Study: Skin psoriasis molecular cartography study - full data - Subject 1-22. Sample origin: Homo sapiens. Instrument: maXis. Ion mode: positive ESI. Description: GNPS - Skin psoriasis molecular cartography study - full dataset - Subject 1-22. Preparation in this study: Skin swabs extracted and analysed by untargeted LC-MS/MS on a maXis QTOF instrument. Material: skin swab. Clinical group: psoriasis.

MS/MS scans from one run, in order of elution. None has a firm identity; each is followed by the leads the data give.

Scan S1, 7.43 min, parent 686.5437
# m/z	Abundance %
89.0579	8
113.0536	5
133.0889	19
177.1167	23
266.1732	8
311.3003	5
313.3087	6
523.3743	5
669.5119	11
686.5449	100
Best ion formula, uncertain: C35H76NO11+.

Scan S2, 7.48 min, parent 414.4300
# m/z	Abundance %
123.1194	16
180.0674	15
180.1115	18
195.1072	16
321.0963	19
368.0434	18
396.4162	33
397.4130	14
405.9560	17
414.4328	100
Best ion formula, uncertain: C26H56NO2+. Some main peaks are unassigned, so the spectrum may be mixed.

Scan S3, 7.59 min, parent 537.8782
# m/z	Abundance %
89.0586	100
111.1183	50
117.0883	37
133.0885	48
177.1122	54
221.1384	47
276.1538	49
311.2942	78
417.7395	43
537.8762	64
Low-mass fragments fit 89.0586 C4H9O2+. Often a marker: 89.0586 (polyethylene glycol unit); isomers are possible.

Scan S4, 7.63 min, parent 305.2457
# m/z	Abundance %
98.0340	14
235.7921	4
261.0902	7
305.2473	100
Likely formula C18H34O2 ([M+Na]+, ion C18H34NaO2+). Another ion of the same compound would help confirm this.

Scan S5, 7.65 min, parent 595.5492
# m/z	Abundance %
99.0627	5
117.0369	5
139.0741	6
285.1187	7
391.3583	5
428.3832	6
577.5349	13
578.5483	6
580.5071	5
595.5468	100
No annotation.

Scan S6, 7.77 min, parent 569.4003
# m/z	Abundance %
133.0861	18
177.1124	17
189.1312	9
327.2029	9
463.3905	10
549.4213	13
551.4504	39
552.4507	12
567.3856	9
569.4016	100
Best ion formula, uncertain: C30H58NaO8+. Another ion of the same compound would help confirm this.

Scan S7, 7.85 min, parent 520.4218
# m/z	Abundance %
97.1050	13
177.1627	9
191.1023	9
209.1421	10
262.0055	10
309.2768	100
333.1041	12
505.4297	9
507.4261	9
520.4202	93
Not annotated.

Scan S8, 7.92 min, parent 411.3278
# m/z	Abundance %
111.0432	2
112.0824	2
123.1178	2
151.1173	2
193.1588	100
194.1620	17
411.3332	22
Formula candidates: C28H43O2+ (score 0.30, explains 44%).
